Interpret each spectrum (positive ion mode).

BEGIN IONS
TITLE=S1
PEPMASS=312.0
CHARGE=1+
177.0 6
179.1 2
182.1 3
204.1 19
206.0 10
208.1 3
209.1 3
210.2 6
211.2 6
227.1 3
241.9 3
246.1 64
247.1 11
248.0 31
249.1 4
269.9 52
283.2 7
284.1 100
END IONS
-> Reads as inorganic or metal-containing ion. This scan alone may not settle the call. Retention time: 4.4 min. Energy setting: 35.

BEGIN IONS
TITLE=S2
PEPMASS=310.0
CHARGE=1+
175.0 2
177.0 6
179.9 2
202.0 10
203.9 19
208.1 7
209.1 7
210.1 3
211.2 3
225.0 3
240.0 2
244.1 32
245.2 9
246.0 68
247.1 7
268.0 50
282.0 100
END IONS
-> Reads as inorganic or metal-containing ion. This scan alone may not settle the call. Retention time: 4.4 min. Energy setting: 35.

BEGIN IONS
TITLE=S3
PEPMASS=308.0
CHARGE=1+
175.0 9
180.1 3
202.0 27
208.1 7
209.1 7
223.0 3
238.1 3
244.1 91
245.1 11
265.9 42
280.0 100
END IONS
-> Reads as inorganic or metal-containing ion. Retention time: 4.4 min. Energy setting: 35.

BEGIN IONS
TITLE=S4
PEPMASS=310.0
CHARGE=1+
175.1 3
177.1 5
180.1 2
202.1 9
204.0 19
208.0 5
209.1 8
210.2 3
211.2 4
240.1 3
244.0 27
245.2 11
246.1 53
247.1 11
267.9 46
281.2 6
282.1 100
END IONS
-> Reads as inorganic or metal-containing ion. This scan alone may not settle the call. Retention time: 4.4 min. Energy setting: 35.

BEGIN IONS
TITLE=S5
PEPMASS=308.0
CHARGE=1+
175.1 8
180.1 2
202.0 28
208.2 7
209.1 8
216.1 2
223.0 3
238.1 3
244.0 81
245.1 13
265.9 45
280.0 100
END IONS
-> Reads as inorganic or metal-containing ion. This scan alone may not settle the call. Retention time: 4.4 min. Energy setting: 35.

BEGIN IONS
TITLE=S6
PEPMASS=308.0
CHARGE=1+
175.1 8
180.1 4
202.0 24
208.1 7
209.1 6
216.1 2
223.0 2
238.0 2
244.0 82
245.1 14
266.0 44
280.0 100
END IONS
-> Reads as inorganic or metal-containing ion. This scan alone may not settle the call. Retention time: 4.3 min. Energy setting: 35.

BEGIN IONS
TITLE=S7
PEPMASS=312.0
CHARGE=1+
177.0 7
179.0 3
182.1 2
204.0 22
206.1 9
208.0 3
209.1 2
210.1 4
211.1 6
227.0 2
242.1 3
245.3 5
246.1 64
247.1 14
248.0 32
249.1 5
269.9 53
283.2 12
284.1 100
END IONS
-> Reads as inorganic or metal-containing ion. This scan alone may not settle the call. Retention time: 4.3 min. Energy setting: 35.

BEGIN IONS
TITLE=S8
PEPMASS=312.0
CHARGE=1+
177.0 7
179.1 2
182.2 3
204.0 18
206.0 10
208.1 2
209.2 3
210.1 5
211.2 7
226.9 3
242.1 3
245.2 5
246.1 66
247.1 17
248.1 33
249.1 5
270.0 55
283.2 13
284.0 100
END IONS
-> Reads as inorganic or metal-containing ion. This scan alone may not settle the call. Retention time: 4.4 min. Energy setting: 35.

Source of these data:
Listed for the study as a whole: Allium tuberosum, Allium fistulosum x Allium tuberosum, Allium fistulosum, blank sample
MS platform: LTQ-FT (Thermo Fisher Scientific)
This injection: organism: Allium fistulosum; tissue: leaf; cultivar: Nissatonegi
Study: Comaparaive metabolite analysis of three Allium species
